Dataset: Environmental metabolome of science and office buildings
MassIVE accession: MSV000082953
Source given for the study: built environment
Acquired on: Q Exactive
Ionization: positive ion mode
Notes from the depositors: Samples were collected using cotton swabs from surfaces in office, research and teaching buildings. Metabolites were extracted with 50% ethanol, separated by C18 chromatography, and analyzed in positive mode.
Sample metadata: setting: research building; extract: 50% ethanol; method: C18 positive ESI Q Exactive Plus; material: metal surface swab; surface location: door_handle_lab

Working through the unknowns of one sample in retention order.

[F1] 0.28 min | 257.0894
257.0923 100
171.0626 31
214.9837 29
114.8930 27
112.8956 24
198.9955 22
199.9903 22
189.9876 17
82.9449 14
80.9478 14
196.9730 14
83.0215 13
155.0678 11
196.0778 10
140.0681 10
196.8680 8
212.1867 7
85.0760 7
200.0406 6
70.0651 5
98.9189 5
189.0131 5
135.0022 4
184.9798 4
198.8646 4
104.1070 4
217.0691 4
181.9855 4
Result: Small ions: 104.1070 C5H14NO+, 85.0760 C4H9N2+, 70.0651 C4H8N+.

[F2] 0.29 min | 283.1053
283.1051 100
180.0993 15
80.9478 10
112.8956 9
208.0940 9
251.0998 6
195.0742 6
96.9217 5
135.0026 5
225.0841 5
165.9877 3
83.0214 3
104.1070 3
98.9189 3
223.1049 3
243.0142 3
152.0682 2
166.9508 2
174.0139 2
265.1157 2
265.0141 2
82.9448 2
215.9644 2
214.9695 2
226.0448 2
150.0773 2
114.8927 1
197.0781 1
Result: Small ions: 150.0773 C6H8N5+, 104.1070 C5H14NO+.

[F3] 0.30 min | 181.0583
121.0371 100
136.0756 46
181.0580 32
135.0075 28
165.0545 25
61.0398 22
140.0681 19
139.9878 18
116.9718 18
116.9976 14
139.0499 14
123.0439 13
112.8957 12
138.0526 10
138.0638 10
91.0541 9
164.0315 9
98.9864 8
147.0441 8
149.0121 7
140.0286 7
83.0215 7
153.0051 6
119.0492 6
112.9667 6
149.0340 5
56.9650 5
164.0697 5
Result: The ion is C6H10N2NaO3+. This ion alone may not settle the call.

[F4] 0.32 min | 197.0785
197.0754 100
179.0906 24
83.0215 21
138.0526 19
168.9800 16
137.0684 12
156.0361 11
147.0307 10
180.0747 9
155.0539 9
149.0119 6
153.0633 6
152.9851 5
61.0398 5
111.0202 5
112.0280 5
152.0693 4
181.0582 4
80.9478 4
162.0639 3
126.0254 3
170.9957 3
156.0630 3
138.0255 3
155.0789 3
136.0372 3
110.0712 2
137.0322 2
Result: No confident match or formula.

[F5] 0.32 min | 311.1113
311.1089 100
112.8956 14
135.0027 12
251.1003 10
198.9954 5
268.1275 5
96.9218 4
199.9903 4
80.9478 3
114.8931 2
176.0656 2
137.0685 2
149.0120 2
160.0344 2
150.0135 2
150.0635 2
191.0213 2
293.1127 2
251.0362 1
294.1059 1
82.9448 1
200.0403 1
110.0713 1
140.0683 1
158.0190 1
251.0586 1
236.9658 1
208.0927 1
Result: Small ions: 110.0713 C5H8N3+.

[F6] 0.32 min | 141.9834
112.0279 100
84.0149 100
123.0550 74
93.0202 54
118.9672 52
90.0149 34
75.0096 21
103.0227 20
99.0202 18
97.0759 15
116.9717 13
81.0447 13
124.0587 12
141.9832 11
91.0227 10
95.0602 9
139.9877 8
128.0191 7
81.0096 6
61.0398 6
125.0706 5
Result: Unknown.

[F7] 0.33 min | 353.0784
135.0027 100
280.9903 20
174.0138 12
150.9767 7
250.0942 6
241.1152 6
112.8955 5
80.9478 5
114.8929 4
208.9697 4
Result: Ranked ion formulas (unconfirmed): C16H18FN2O2S2+ 0.09.

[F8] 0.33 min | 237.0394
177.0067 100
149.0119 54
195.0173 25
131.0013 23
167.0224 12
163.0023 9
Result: Reads as metal adduct ion.

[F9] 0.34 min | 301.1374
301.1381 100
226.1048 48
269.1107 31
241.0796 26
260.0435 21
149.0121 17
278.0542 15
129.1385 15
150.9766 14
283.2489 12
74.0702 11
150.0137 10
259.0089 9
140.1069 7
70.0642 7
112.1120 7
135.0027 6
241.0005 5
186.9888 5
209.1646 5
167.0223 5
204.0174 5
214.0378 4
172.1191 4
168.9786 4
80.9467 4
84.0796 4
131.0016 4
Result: Mass differences fit CH4O to 269.1107, C2H5NO2 to 226.1048. Small ions: 172.1191 C6H14N5O+, 140.1069 C8H14NO+, 129.1385 C7H17N2+, 112.1120 C7H14N+.

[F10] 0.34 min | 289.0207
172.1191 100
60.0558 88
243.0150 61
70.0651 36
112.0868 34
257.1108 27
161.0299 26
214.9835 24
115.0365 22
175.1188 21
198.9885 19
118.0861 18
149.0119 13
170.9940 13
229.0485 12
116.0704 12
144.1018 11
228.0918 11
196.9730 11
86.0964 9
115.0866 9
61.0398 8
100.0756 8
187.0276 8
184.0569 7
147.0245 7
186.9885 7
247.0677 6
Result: Mass differences fit CH2O2 to 243.0150. Small ions: 86.0964 C5H12N+, 70.0651 C4H8N+.

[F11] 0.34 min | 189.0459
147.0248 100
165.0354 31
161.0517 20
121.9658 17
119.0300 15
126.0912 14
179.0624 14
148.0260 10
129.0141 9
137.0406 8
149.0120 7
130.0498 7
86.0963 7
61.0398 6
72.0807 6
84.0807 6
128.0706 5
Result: Mass differences fit CO to 161.0517. Small ions: 130.0498 C5H8NO3+, 128.0706 C6H10NO2+.

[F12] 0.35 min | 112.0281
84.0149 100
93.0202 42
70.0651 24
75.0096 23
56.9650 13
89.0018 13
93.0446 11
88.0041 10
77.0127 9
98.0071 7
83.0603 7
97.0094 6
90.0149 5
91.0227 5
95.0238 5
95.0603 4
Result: Small ions: 95.0238 C4H3N2O+.

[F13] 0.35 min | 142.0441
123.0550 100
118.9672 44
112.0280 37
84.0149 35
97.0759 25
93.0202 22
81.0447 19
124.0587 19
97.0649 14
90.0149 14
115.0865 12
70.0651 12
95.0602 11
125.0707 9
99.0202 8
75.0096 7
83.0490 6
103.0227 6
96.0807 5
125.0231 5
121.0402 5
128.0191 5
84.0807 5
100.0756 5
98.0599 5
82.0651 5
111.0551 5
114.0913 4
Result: Small ions: 97.0649 C6H9O+, 95.0602 C5H7N2+, 83.0490 C5H7O+, 81.0447 C4H5N2+.

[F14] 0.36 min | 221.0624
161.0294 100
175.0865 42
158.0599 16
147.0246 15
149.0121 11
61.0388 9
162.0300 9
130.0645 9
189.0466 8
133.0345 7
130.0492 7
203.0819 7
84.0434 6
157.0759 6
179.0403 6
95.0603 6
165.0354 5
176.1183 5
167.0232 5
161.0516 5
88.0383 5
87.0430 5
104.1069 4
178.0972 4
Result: Small ions: 157.0759 C10H9N2+, 130.0492 C5H8NO3+.

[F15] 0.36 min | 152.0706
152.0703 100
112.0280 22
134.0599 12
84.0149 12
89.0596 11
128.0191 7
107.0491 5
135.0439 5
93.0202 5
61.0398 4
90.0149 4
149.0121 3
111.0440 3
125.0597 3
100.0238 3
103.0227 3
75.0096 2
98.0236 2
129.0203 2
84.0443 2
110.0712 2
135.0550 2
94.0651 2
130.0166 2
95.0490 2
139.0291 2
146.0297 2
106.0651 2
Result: The ion is C8H10NO2+.

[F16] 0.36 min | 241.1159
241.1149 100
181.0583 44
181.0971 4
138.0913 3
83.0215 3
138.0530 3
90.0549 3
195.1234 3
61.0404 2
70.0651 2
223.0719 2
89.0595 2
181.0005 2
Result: Likely formula C9H18N2O4 ([M+Na]+, ion C9H18N2NaO4+). This ion alone may not settle the call.
Peaks:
- 241.1149 C9H18N2NaO4+ (precursor)
- 181.0971 C9H13N2O2+ loss of H5NaO2
- 181.0583 C6H10N2NaO3+ loss of C3H8O
- 138.0913 C8H12NO+
- 138.0530 C5H9NNaO2+
- 90.0549 C3H8NO2+
- 89.0595 C4H9O2+
- 70.0651 C4H8N+

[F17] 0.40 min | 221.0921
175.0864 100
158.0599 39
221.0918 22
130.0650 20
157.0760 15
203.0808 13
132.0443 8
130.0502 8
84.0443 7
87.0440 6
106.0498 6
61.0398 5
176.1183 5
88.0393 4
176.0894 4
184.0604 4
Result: [M+H]+ of C11H12N2O3; best candidate, uncertain: Oxindolylalanine, NC(CC1C(=O)Nc2ccccc21)C(=O)O.
Peaks:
- 221.0918 C11H13N2O3+ (precursor)
- 203.0808 C11H11N2O2+ loss of H2O
- 175.0864 C10H11N2O+ loss of CH2O2
- 158.0599 C10H8NO+ loss of CH5NO2
- 157.0760 C10H9N2+ loss of CH2O2 + H2O
- 132.0443 C8H6NO+ loss of C3H7NO2
- 130.0650 C9H8N+ loss of C2H5NO3
- 130.0502 C5H8NO3+ loss of C6H5N
- 106.0498 C3H8NO3+
- 88.0393 C3H6NO2+
- 87.0440 C4H7O2+
- 84.0443 C4H6NO+
Chance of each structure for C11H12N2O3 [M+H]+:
- Oxindolylalanine, NC(CC1C(=O)Nc2ccccc21)C(=O)O: 0.61
- O=C(O)C1CC2c3ccccc3NOC2N1: 0.04
- 2-(3-amino-2-oxo-3,4-dihydro-1H-quinolin-4-yl)acetic acid, NC1C(=O)Nc2ccccc2C1CC(=O)O: 0.04
- O=C(O)C1CC2(O)c3ccccc3NC2N1: 0.03
- something else: 0.28

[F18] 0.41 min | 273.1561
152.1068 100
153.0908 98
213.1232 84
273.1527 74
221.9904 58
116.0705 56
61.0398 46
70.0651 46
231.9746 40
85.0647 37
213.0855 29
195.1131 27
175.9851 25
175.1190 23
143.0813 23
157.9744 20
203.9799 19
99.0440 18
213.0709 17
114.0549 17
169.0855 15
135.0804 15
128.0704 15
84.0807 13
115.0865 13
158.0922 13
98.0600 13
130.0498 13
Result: Small ions: 158.0922 C6H12N3O2+, 152.1068 C9H14NO+, 143.0813 C6H11N2O2+, 135.0804 C9H11O+, 130.0498 C5H8NO3+, 128.0704 C6H10NO2+, 116.0705 C5H10NO2+, 115.0865 C5H11N2O+, 114.0549 C5H8NO2+, 99.0440 C5H7O2+, 98.0600 C5H8NO+, 85.0647 C5H9O+, 84.0807 C5H10N+, 70.0651 C4H8N+.

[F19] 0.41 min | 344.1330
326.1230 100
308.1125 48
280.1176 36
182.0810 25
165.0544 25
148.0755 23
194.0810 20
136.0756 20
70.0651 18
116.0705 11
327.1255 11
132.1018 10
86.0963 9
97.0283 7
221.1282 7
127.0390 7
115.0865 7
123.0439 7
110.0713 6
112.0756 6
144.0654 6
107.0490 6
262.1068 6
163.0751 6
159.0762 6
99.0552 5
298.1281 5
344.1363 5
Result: [M+H]+ of C15H21NO8; probably N-Fructosyl tyrosine, O=C(O)C(Cc1ccc(O)cc1)NCC1(O)OC(CO)C(O)C1O or a near isomer. Likely class: Carboxylic acids and derivatives.
Peaks:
- 344.1363 C15H22NO8+ (precursor)
- 326.1230 C15H20NO7+ loss of H2O
- 308.1125 C15H18NO6+ loss of 2 H2O
- 298.1281 C14H20NO6+ loss of CH2O2
- 280.1176 C14H18NO5+ loss of CH2O2 + H2O
- 262.1068 C14H16NO4+ loss of CH6O4
- 194.0810 C10H12NO3+
- 182.0810 C9H12NO3+
- 165.0544 C9H9O3+
- 163.0751 C10H11O2+
- 148.0755 C9H10NO+
- 144.0654 C6H10NO3+
- 136.0756 C8H10NO+
- 132.1018 C6H14NO2+
- 127.0390 C6H7O3+
- 123.0439 C7H7O2+
- 116.0705 C5H10NO2+
- 112.0756 C6H10NO+
- 107.0490 C7H7O+
- 97.0283 C5H5O2+
- 86.0963 C5H12N+
- 70.0651 C4H8N+
Chance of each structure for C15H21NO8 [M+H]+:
- N-Fructosyl tyrosine, O=C(O)C(Cc1ccc(O)cc1)NCC1(O)OC(CO)C(O)C1O: 0.26
- N-(1-deoxy-fructopyranos-1-yl)-tyrosine betaine, O=C(O)C(Cc1ccc(O)cc1)NCC1(O)OCC(O)C(O)C1O: 0.15
- O=C(O)C(Cc1ccc(O)cc1)NCC(=O)C(O)C(O)C(O)CO: 0.03
- something else: 0.56
